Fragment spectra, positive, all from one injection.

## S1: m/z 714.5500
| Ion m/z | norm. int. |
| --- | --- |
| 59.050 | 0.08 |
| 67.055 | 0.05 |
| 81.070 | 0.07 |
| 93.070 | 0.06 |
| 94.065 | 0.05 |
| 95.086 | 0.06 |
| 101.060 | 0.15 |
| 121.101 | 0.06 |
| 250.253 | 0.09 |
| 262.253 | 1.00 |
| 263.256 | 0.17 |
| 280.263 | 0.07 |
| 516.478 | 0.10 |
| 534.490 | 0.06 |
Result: Tentatively the lipid HexCer 34:2;O3 (C40H75NO9, [M+H]+). RT = 349 s

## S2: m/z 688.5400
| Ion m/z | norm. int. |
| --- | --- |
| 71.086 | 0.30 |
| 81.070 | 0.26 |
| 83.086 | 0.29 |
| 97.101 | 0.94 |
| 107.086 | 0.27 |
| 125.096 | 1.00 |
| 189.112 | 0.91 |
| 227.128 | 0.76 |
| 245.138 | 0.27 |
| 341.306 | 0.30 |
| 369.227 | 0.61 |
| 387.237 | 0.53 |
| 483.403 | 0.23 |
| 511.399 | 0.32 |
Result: Ion formula probably C38H74NO9+. RT = 350 s

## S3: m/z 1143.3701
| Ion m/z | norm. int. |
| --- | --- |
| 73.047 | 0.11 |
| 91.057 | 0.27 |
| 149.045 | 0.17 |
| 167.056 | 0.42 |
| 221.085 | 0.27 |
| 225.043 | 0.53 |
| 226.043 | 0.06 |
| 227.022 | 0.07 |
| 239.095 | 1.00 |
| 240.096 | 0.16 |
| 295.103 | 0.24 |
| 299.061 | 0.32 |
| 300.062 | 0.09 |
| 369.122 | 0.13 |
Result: Reads as siloxane background ion. RT = 352 s

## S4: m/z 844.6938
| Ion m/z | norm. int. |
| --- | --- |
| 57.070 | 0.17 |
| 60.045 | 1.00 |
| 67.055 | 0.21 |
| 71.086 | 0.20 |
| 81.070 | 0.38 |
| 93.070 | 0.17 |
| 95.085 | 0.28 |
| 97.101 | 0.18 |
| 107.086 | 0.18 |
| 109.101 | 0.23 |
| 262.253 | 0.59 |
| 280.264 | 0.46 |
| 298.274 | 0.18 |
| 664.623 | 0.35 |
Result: Ion formula probably C48H94NO10+. Another ion of the same compound would help confirm this. RT = 352 s

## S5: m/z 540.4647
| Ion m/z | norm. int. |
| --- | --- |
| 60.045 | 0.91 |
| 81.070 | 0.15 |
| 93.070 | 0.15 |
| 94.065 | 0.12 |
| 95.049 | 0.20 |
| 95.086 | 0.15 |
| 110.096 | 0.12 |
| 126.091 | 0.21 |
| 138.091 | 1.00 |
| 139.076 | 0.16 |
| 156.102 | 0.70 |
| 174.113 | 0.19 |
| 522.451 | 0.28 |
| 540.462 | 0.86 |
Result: Ranked ion formulas (unconfirmed): C32H62NO5+, score 0.89. If right, neutral C32H61NO5, [M+H]+. Under C32H62NO5+: fragments: 522.451 C32H60NO4+, 156.102 C8H14NO2+, 138.091 C8H12NO+, 126.091 C7H12NO+, 95.049 C6H7O+, 60.045 C2H6NO+. RT = 352 s

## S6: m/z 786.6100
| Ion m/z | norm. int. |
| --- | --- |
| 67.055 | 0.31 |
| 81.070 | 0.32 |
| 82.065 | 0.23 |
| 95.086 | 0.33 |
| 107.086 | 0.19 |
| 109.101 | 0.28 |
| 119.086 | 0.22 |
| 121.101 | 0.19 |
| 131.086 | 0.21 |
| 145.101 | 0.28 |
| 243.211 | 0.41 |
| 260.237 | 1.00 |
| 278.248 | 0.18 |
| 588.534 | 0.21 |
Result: Tentatively the lipid HexCer 38:2;O4 (C44H83NO10, [M+H]+). RT = 352 s

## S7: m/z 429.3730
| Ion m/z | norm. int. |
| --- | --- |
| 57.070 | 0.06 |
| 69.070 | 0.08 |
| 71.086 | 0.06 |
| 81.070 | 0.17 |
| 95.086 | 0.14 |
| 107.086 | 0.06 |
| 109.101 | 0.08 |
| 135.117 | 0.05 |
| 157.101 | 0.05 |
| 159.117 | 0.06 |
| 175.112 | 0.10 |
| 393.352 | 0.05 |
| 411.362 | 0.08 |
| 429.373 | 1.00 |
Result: Neutral losses: H2O to 411.362, 2 H2O to 393.352. Main product ions: 411.362 C29H47O+, 175.112 C12H15O+, 95.086 C7H11+, 81.070 C6H9+. [M+H]+ of C29H48O2; a weak lead is CCC(CCC(C)C1CCC2C3C(=O)C=C4CC(O)CCC4(C)C3CCC12C)C(C)C or something close to it. Likely class: Steroids and steroid derivatives. RT = 353 s.
Chance of each structure for C29H48O2 [M+H]+: CCC(CCC(C)C1CCC2C3C(=O)C=C4CC(O)CCC4(C)C3CCC12C)C(C)C, p=24% | 6alpha-hydroxystigmast-4-en-3-one, CCC(CCC(C)C1CCC2C3CC(O)C4=CC(=O)CCC4(C)C3CCC12C)C(C)C, p=10% | CCC(CCC(C)C1CCC2C3C(C=O)=C4CC(O)CCC4(C)C3CCC12C)C(C)C, p=5% | other, p=61%

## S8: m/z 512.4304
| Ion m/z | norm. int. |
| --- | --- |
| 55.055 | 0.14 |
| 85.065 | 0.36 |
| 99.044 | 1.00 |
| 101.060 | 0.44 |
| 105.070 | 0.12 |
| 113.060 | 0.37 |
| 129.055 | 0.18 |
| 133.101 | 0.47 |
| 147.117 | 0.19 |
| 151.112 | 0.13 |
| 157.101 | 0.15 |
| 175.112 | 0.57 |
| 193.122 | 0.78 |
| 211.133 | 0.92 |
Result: Ion C30H58NO5+, likely [M+NH4]+ of C30H54O5; structure open. RT = 353 s

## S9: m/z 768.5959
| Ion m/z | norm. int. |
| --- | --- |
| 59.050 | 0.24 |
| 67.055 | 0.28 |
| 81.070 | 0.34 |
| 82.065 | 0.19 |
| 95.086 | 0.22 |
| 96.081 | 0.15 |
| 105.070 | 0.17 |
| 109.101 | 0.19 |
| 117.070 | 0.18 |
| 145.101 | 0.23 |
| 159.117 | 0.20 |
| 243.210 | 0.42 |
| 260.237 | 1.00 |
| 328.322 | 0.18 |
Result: By mass alone: 159.117 C12H15+, 145.101 C11H13+, 109.101 C8H13+, 95.086 C7H11+, 82.065 C5H8N+, 81.070 C6H9+, 67.055 C5H7+, 59.050 C3H7O+. RT = 353 s

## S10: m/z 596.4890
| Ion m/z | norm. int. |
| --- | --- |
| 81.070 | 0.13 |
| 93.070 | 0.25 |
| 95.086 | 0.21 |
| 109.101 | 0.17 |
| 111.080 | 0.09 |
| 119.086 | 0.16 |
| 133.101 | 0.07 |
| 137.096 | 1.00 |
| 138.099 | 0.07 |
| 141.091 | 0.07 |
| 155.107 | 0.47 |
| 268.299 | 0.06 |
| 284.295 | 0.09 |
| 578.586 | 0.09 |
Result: Ion C35H66NO6+, likely [M+NH4]+ of C35H62O6; structure open. This scan alone may not settle the call. RT = 354 s

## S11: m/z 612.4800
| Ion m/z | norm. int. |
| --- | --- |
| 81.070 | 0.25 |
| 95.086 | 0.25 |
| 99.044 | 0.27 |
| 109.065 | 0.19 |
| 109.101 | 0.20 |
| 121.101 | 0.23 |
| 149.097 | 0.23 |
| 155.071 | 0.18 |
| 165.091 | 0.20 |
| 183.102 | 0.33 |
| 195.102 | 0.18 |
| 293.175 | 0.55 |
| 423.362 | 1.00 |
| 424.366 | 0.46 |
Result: Ion formula probably C35H66NO7+. This scan alone may not settle the call. RT = 354 s

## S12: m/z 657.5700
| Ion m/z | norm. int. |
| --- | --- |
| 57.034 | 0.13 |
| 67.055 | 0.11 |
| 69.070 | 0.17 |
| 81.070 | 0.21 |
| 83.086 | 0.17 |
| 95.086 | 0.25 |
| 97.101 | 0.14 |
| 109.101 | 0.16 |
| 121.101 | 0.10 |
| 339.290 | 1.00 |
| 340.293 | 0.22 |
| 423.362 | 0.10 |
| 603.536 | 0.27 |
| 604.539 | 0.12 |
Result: Neutral losses: 3 H2O to 603.536. Ion formula probably C39H77O7+. RT = 355 s

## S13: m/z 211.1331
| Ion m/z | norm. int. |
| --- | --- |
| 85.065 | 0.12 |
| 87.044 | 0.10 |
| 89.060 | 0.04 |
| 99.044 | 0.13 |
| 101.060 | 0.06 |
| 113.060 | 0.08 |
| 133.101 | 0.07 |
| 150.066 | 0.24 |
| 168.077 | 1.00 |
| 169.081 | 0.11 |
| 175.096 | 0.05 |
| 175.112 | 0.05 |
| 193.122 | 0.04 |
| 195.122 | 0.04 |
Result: Ion C12H19O3+, likely [M+H]+ of C12H18O3; structure open. RT = 355 s

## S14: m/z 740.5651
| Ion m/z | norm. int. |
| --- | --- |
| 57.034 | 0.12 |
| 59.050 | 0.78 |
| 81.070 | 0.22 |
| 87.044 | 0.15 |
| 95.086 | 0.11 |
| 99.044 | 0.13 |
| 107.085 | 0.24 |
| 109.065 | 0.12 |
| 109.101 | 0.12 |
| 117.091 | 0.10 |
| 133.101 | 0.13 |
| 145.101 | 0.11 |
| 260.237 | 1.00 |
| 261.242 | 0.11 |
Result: Tentatively the lipid HexCer 36:3;O3 (C42H77NO9, [M+H]+). This scan alone may not settle the call. RT = 355 s

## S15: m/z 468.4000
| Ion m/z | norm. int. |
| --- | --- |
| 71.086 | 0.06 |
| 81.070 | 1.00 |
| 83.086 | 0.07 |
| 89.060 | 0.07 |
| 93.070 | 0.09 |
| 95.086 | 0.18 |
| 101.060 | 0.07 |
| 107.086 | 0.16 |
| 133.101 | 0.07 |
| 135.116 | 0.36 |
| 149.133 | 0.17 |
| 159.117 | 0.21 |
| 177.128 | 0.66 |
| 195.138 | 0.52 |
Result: By mass alone: 159.117 C12H15+, 149.133 C11H17+, 135.116 C10H15+, 107.086 C8H11+, 95.086 C7H11+, 93.070 C7H9+, 83.086 C6H11+, 81.070 C6H9+. RT = 356 s

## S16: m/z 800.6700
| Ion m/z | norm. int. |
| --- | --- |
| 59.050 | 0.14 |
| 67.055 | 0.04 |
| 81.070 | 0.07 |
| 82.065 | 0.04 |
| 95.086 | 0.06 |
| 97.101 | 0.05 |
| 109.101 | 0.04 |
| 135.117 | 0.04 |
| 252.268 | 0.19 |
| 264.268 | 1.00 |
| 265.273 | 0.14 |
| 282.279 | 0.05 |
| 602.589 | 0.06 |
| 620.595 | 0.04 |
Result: By mass alone: 97.101 C7H13+, 95.086 C7H11+, 81.070 C6H9+, 59.050 C3H7O+. RT = 357 s

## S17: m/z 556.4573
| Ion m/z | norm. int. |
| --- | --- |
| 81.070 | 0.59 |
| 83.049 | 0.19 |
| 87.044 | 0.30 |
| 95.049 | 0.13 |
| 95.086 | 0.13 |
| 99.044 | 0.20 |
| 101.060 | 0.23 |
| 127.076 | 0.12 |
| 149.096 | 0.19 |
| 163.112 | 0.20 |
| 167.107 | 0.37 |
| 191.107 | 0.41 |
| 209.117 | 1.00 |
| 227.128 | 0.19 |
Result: Ion C32H62NO6+, likely [M+NH4]+ of C32H58O6; structure open. RT = 357 s

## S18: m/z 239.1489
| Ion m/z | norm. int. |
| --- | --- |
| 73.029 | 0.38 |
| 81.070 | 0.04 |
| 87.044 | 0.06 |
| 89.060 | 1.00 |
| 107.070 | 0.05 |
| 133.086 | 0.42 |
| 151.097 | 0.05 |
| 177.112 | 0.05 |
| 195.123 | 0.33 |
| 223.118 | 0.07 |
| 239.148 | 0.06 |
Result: [M+H]+ of C10H22O6, probably pentaethylene glycol, OCCOCCOCCOCCOCCO. Likely class: Organooxygen compounds. RT = 358 s.
Chance of each structure for C10H22O6 [M+H]+: pentaethylene glycol, OCCOCCOCCOCCOCCO, p=88% | other, p=12%

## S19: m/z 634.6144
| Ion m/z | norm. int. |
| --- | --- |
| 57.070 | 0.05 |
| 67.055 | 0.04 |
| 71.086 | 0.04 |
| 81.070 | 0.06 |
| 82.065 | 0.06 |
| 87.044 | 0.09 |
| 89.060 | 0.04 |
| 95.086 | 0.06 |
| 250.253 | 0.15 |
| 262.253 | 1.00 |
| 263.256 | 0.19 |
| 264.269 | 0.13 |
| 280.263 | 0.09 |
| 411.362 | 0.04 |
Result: Tentatively the lipid Cer 41:2;O2 (C41H79NO3, [M+H]+). RT = 358 s

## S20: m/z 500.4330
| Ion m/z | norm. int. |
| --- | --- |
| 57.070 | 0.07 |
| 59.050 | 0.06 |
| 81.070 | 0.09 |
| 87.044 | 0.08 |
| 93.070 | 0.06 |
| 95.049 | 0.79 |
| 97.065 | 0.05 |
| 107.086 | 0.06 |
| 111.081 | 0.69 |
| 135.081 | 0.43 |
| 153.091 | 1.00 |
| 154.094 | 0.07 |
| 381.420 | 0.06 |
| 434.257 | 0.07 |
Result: By mass alone: 107.086 C8H11+, 93.070 C7H9+, 87.044 C4H7O2+, 81.070 C6H9+, 59.050 C3H7O+, 57.070 C4H9+. Ranked ion formulas (unconfirmed): C29H58NO5+, score 0.63. RT = 359 s

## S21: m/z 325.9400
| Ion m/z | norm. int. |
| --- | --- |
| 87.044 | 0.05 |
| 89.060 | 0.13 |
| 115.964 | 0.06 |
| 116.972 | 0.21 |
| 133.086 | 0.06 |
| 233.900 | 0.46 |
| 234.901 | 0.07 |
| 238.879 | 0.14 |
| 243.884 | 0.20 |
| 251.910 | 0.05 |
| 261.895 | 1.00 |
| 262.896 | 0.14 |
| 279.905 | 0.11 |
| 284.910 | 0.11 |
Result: Reads as inorganic or metal-containing ion. RT = 359 s

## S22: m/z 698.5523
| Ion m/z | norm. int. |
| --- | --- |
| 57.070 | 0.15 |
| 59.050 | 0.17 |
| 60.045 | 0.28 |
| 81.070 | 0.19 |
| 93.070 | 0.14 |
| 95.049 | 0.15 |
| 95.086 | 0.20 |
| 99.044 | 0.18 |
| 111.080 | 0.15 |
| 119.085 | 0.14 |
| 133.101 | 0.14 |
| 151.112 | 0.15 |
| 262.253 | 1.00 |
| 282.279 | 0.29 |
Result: Ion formula probably C40H76NO8+. This scan alone may not settle the call. RT = 360 s

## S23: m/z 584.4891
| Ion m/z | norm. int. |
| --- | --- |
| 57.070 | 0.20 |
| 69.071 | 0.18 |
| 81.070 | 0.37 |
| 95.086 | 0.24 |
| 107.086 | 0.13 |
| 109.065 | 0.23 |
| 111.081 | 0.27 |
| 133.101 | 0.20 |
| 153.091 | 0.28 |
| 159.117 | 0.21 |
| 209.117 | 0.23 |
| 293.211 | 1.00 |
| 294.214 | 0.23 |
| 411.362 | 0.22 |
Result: By mass alone: 159.117 C12H15+, 133.101 C10H13+, 107.086 C8H11+, 95.086 C7H11+, 81.070 C6H9+, 69.071 C5H9+, 57.070 C4H9+. Ranked ion formulas (unconfirmed): C34H66NO6+, score 0.70. If right, neutral C34H62O6, [M+NH4]+. RT = 360 s

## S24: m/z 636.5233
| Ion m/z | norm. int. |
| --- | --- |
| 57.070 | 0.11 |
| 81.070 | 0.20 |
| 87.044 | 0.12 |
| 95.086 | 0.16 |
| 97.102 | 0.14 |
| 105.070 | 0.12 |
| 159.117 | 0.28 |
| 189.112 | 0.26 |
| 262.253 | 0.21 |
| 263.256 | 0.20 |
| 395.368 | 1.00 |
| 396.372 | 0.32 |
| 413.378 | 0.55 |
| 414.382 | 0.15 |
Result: Ion formula probably C38H70NO6+. RT = 360 s

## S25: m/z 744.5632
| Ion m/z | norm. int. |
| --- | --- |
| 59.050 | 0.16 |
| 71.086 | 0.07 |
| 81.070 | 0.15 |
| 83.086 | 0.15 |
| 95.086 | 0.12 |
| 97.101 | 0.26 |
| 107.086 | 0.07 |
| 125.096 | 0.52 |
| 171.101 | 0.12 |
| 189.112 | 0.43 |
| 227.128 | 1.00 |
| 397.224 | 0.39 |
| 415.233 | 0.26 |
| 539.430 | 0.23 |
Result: Ion formula probably C41H78NO10+. RT = 361 s

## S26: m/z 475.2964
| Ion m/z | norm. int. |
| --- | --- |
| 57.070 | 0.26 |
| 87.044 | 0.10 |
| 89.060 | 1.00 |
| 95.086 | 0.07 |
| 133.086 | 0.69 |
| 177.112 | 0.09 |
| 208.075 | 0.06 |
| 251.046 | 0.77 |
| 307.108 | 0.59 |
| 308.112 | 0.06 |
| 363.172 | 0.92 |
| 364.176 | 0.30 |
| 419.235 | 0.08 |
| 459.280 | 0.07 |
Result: Ion C28H44O4P+, likely [M+H]+ of C28H43O4P; structure open. RT = 362 s.
Chance of each structure for C28H43O4P [M+H]+: bis(2,4-ditert-butylphenyl) hydrogen phosphate, CC(C)(C)c1ccc(OP(=O)(O)Oc2ccc(C(C)(C)C)cc2C(C)(C)C)c(C(C)(C)C)c1, p=30% | bis(2,6-ditert-butylphenyl) hydrogen phosphate, CC(C)(C)c1cccc(C(C)(C)C)c1OP(=O)(O)Oc1c(C(C)(C)C)cccc1C(C)(C)C, p=7% | CC(C)(C)CC(C)(C)c1ccc(OP(=O)(O)Oc2ccc(C(C)(C)CC(C)(C)C)cc2)cc1, p=4% | bis(3,5-ditert-butylphenyl) hydrogen phosphate, CC(C)(C)c1cc(OP(=O)(O)Oc2cc(C(C)(C)C)cc(C(C)(C)C)c2)cc(C(C)(C)C)c1, p=3% | other, p=56%

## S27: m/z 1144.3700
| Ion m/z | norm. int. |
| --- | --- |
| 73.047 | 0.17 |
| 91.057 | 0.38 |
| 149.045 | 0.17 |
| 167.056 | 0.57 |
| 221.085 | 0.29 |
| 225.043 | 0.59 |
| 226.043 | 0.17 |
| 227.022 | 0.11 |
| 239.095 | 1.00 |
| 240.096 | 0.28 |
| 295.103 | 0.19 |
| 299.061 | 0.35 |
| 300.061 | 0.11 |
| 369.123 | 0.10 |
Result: Reads as siloxane background ion. RT = 362 s

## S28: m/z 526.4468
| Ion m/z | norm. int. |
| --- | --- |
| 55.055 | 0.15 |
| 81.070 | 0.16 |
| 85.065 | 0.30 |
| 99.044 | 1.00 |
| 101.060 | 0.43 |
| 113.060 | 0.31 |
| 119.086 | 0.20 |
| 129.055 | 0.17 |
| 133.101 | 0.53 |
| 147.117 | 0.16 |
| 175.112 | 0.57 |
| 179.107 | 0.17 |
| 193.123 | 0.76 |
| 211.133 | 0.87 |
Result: By mass alone: 147.117 C11H15+, 133.101 C10H13+, 119.086 C9H11+, 81.070 C6H9+, 55.055 C4H7+. Ranked ion formulas (unconfirmed): C31H60NO5+, score 0.78. RT = 363 s

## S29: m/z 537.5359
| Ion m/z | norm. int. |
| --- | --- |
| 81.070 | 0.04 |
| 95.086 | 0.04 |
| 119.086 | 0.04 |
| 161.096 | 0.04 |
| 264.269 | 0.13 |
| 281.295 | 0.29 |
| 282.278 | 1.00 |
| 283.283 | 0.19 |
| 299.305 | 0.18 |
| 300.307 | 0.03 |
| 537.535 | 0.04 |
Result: [M+H]+ of C34H68N2O2; a weak lead is N-[2-(hexadecanoylamino)ethyl]hexadecanamide, CCCCCCCCCCCCCCCC(=O)NCCNC(=O)CCCCCCCCCCCCCCC or something close to it. Likely class: Fatty Acyls. RT = 363 s.
Chance of each structure for C34H68N2O2 [M+H]+: N-[2-(hexadecanoylamino)ethyl]hexadecanamide, CCCCCCCCCCCCCCCC(=O)NCCNC(=O)CCCCCCCCCCCCCCC, p=70% | other, p=30%

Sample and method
Organism: Homo sapiens
Mass spectrometer: Q Exactive
Sample metadata: method: C18 reverse phase, positive ESI, Q Exactive; material: feces; time: day 6; extract: ethanol-water (9:1)
